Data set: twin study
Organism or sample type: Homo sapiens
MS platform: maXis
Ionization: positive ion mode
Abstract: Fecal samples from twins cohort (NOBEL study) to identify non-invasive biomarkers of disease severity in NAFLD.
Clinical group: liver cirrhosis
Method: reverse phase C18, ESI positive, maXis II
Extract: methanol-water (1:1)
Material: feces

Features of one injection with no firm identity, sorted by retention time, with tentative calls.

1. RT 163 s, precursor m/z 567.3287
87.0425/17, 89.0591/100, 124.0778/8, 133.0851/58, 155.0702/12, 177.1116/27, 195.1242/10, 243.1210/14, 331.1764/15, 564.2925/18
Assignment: Small ions: 133.0851 C6H13O3+, 89.0591 C4H9O2+. Often a marker: 133.0851 (polyethylene glycol unit), 89.0591 (polyethylene glycol unit); isomers are possible.

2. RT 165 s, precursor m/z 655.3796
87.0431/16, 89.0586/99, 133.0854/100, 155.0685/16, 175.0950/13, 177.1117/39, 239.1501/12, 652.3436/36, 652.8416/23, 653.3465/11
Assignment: Small ions: 133.0854 C6H13O3+, 89.0586 C4H9O2+, 87.0431 C4H7O2+. Often a marker: 133.0854 (polyethylene glycol unit), 89.0586 (polyethylene glycol unit); isomers are possible.

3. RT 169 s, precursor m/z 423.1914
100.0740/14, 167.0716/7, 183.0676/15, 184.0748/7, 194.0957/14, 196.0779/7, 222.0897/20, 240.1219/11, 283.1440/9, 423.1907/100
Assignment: Not annotated.

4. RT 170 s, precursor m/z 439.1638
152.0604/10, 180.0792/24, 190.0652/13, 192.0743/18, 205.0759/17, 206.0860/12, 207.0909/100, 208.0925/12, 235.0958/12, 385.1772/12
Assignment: Tentatively CC(O)CCc1nc(Cl)c(CO)n1Cc1ccc(-c2ccccc2-c2nn[nH]n2)cc1 or a related isomer (C22H23ClN6O2, [M+H]+).
Chance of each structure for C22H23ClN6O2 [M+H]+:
  CC(O)CCc1nc(Cl)c(CO)n1Cc1ccc(-c2ccccc2-c2nn[nH]n2)cc1: 0.41
  CCCC(O)c1nc(Cl)c(CO)n1Cc1ccc(-c2ccccc2-c2nn[nH]n2)cc1: 0.06
  not listed: 0.53

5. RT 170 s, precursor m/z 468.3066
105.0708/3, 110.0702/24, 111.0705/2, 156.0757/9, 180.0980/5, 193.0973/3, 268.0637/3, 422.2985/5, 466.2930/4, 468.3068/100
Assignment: Neutral losses: CH2O2 to 422.2985. Small ions: 156.0757 C6H10N3O2+, 110.0702 C5H8N3+. Often a marker: 110.0702 (histidine immonium); isomers are possible.

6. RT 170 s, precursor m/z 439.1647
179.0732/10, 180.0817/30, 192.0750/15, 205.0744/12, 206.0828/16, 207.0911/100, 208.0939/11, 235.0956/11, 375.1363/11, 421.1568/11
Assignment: Tentatively CC(O)CCc1nc(Cl)c(CO)n1Cc1ccc(-c2ccccc2-c2nn[nH]n2)cc1 or a related isomer (C22H23ClN6O2, [M+H]+).
Chance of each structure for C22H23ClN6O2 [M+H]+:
  CC(O)CCc1nc(Cl)c(CO)n1Cc1ccc(-c2ccccc2-c2nn[nH]n2)cc1: 0.41
  CCCC(O)c1nc(Cl)c(CO)n1Cc1ccc(-c2ccccc2-c2nn[nH]n2)cc1: 0.06
  not listed: 0.53

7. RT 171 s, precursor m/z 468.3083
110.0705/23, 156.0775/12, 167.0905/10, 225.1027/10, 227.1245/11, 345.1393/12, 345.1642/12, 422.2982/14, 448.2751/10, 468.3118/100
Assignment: Small ions: 167.0905 C6H15O5+, 110.0705 C5H8N3+. Often a marker: 110.0705 (histidine immonium); isomers are possible.

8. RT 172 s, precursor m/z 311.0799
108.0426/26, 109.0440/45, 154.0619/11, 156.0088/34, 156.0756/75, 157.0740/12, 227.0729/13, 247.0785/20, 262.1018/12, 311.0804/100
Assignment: [M+H]+ of C12H14N4O4S; best candidate, uncertain: Sulfadimethoxine, COc1cc(NS(=O)(=O)c2ccc(N)cc2)nc(OC)n1. Class: Benzene and substituted derivatives.
Chance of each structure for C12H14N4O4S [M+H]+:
  Sulfadimethoxine, COc1cc(NS(=O)(=O)c2ccc(N)cc2)nc(OC)n1: 0.58
  Sulfadoxine, COc1ncnc(NS(=O)(=O)c2ccc(N)cc2)c1OC: 0.30
  sulphamoprine, COc1cc(OC)nc(NS(=O)(=O)c2ccc(N)cc2)n1: 0.04
  not listed: 0.08

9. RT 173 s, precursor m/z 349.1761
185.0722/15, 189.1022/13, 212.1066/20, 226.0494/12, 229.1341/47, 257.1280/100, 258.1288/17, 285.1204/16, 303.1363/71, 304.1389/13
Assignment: Best ion formula, uncertain: C18H25N2O5+. A better scan would help confirm this.

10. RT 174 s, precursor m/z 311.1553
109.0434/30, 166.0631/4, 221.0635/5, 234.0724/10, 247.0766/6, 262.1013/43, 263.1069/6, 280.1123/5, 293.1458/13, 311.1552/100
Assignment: Neutral losses: CH5N to 280.1123. [M+H]+ of C19H19FN2O; best candidate, uncertain: N-desmethyl-citalopram, CNCCCC1(c2ccc(F)cc2)OCc2cc(C#N)ccc21. A better scan would help confirm this.
Chance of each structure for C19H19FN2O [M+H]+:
  N-desmethyl-citalopram, CNCCCC1(c2ccc(F)cc2)OCc2cc(C#N)ccc21: 0.54
  [C-]#[N+]c1ccc2c(c1)COC2(CCCNC)c1ccc(F)cc1: 0.15
  not listed: 0.31

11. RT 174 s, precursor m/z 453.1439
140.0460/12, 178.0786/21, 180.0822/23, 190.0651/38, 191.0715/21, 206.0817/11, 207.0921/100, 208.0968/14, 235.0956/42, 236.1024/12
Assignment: Ion C22H22ClN6O3+, likely [M+H]+ of C22H21ClN6O3; structure open.

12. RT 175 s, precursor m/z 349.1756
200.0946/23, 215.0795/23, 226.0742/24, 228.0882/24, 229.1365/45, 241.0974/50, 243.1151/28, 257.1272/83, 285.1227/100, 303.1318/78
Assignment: Neutral losses: C2H6O to 303.1318. Best ion formula, uncertain: C18H25N2O5+. A better scan would help confirm this.

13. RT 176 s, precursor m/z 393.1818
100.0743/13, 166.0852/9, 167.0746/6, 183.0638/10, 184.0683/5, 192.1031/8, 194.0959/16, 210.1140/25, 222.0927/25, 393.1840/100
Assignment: No confident match or formula.

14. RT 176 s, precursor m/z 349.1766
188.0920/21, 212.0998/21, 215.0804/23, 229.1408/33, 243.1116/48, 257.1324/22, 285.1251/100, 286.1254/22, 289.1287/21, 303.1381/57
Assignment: Best ion formula, uncertain: C18H25N2O5+. A better scan would help confirm this.

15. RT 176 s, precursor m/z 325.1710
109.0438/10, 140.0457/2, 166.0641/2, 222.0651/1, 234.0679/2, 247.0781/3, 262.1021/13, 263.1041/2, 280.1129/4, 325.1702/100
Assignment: Neutral losses: C2H7N to 280.1129. [M+H]+ of C20H21FN2O; best candidate, uncertain: Citalopram, CN(C)CCCC1(c2ccc(F)cc2)OCc2cc(C#N)ccc21.

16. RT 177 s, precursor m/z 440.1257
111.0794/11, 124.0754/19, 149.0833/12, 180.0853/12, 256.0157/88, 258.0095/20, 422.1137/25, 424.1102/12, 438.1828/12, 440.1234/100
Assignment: Neutral losses: H2O to 422.1137. Small ions: 124.0754 C7H10NO+, 111.0794 C7H11O+.

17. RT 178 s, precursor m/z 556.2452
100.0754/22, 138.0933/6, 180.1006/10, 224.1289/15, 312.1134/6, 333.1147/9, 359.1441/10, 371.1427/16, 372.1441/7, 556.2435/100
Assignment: Small ions: 100.0754 C5H10NO+.

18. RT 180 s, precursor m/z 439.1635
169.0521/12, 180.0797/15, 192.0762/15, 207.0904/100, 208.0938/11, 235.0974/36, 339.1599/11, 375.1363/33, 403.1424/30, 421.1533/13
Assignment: Ion C22H24ClN6O2+, likely [M+H]+ of C22H23ClN6O2; structure open. Class: Azoles.
Chance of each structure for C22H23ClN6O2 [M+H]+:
  CC(O)CCc1nc(Cl)c(CO)n1Cc1ccc(-c2ccccc2-c2nn[nH]n2)cc1: 0.19
  CCCC(O)c1nc(Cl)c(CO)n1Cc1ccc(-c2ccccc2-c2nn[nH]n2)cc1: 0.15
  not listed: 0.66

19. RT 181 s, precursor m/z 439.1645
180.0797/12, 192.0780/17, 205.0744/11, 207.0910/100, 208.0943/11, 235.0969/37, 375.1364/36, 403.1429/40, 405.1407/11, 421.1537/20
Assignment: Neutral losses: 2 H2O to 403.1429. Ion C22H24ClN6O2+, likely [M+H]+ of C22H23ClN6O2; structure open. Class: Azoles.
Chance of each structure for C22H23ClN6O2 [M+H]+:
  CC(O)CCc1nc(Cl)c(CO)n1Cc1ccc(-c2ccccc2-c2nn[nH]n2)cc1: 0.19
  CCCC(O)c1nc(Cl)c(CO)n1Cc1ccc(-c2ccccc2-c2nn[nH]n2)cc1: 0.15
  not listed: 0.66

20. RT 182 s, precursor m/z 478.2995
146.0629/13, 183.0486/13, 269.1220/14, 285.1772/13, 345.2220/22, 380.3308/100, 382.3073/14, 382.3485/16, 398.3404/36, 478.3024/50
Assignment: Neutral losses: SO3 to 398.3404.

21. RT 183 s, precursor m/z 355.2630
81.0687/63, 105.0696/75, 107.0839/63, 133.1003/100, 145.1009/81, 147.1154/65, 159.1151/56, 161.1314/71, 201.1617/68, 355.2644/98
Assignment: Small ions: 161.1314 C12H17+, 147.1154 C11H15+, 145.1009 C11H13+, 133.1003 C10H13+, 105.0696 C8H9+. Ranked ion formulas (unconfirmed): C24H35O2+ (50% of fragment height).

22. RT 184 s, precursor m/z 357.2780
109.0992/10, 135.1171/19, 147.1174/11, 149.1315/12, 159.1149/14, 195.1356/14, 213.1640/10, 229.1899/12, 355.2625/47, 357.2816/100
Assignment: Small ions: 149.1315 C11H17+.

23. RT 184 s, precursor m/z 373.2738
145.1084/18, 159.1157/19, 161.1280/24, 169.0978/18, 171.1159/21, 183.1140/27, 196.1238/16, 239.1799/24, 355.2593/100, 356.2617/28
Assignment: Best ion formula, uncertain: C24H37O3+.

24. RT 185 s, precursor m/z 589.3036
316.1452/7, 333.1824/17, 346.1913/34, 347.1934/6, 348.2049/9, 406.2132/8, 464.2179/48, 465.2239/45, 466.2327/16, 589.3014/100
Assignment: Ion C33H41N4O6+, likely [M+H]+ of C33H40N4O6; structure open. Class: Tetrapyrroles and derivatives.
Chance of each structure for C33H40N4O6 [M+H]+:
  CC=C1C(=CC2=NC(=Cc3[nH]c(CC4NC(=O)C(CC)=C4C)c(C)c3CCC(=O)O)C(CCC(=O)O)=C2C)NC(=O)C1C (in silico): 0.10
  not listed: 0.90

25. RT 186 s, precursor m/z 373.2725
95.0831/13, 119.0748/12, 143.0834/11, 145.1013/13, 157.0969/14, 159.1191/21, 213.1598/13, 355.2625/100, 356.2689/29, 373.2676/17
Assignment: Composition C24H37O3+; not identified further.

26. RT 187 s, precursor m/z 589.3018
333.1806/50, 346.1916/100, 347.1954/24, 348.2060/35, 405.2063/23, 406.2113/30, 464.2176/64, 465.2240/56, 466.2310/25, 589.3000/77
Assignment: Ion C33H41N4O6+, likely [M+H]+ of C33H40N4O6; structure open. Class: Tetrapyrroles and derivatives.
Chance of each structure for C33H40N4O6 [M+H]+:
  CC=C1C(=CC2=NC(=Cc3[nH]c(CC4NC(=O)C(CC)=C4C)c(C)c3CCC(=O)O)C(CCC(=O)O)=C2C)NC(=O)C1C (in silico): 0.10
  not listed: 0.90

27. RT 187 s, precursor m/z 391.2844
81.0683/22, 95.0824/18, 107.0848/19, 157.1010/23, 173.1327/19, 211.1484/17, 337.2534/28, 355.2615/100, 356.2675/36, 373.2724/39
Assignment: Neutral losses: H2O to 373.2724, 2 H2O to 355.2615. Likely cholic acid, CC(CCC(=O)O)C1CCC2C3C(O)CC4CC(O)CCC4(C)C3CC(O)C12C or a close isomer (C24H40O5, [M+H-H2O]+). Class: Steroids and steroid derivatives.
Chance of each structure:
  cholic acid, CC(CCC(=O)O)C1CCC2C3C(O)CC4CC(O)CCC4(C)C3CC(O)C12C as [M+H-H2O]+: 0.34
  CC(CCC(=O)O)C1CCC2C3CCC4CC(O)CCC4(C)C34OC4CC12C as [M+H]+: 0.04
  3beta-Hydroxy-11-oxo-5beta-cholan-24-oic Acid, CC(CCC(=O)O)C1CCC2C3CCC4CC(O)CCC4(C)C3C(=O)CC12C as [M+H]+: 0.04
  CC(CCC(=O)O)C1CCC2C3C(O)CC4CC(O)CCC4(C)C3C(O)CC12C as [M+H-H2O]+: 0.04
  3alpha,12alpha,15alpha-Trihydroxy-5beta-cholan-24-oic Acid, CC(CCC(=O)O)C1CC(O)C2C3CCC4CC(O)CCC4(C)C3CC(O)C12C as [M+H-H2O]+: 0.04
  not listed: 0.50

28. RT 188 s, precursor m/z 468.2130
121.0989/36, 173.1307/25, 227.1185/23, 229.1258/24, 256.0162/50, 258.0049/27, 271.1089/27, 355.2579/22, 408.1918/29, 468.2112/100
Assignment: Best ion formula, uncertain: C25H30N3O6+. A better scan would help confirm this.

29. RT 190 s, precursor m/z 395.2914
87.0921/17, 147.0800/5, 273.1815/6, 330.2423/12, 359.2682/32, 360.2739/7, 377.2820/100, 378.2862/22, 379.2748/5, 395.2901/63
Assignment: Neutral losses: 2 H2O to 359.2682. Composition C22H39N2O4+; not identified further. A better scan would help confirm this.

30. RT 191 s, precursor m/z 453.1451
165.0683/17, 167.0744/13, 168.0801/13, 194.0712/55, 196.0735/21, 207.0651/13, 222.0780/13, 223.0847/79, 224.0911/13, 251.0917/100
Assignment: Tentatively CCCCc1nc(Cl)c(C(=O)O)n1Cc1ccc(-c2ccc(O)cc2-c2nn[nH]n2)cc1 or a related isomer (C22H21ClN6O3, [M+H]+). Class: Benzene and substituted derivatives.
Chance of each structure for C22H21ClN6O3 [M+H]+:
  CCCCc1nc(Cl)c(C(=O)O)n1Cc1ccc(-c2ccccc2-c2nn[nH]n2)c(O)c1 (in silico): 0.09
  CCCCc1nc(Cl)c(C(=O)O)n1Cc1ccc(-c2ccc(O)cc2-c2nn[nH]n2)cc1: 0.08
  CCCCc1nc(Cl)c(C(=O)O)n1Cc1ccc(-c2cc(O)ccc2-c2nn[nH]n2)cc1 (in silico): 0.04
  not listed: 0.79

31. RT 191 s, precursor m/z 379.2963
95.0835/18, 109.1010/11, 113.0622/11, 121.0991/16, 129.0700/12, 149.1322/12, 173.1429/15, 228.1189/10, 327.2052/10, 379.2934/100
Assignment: Best ion formula, uncertain: C22H39N2O3+. A better scan would help confirm this.

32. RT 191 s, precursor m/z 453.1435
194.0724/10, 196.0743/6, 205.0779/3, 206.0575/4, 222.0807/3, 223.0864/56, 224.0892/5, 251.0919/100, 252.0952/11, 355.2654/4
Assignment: Tentatively CCCCc1nc(Cl)c(C(=O)O)n1Cc1ccc(-c2ccc(O)cc2-c2nn[nH]n2)cc1 or a related isomer (C22H21ClN6O3, [M+H]+).
Chance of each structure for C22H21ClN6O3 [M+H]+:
  CCCCc1nc(Cl)c(C(=O)O)n1Cc1ccc(-c2ccccc2-c2nn[nH]n2)c(O)c1 (in silico): 0.09
  CCCCc1nc(Cl)c(C(=O)O)n1Cc1ccc(-c2ccc(O)cc2-c2nn[nH]n2)cc1: 0.08
  CCCCc1nc(Cl)c(C(=O)O)n1Cc1ccc(-c2cc(O)ccc2-c2nn[nH]n2)cc1 (in silico): 0.04
  not listed: 0.79

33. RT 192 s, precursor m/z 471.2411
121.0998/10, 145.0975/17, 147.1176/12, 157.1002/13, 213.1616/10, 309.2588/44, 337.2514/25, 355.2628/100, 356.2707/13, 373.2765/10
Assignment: Best ion formula, uncertain: C24H39O7S+. Some main peaks are unassigned, so the spectrum may be mixed.

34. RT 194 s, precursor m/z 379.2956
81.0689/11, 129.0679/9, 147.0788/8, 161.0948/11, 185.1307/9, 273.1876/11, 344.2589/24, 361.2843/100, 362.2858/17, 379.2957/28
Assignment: Neutral losses: H2O to 361.2843. Best ion formula, uncertain: C22H39N2O3+. A better scan would help confirm this.
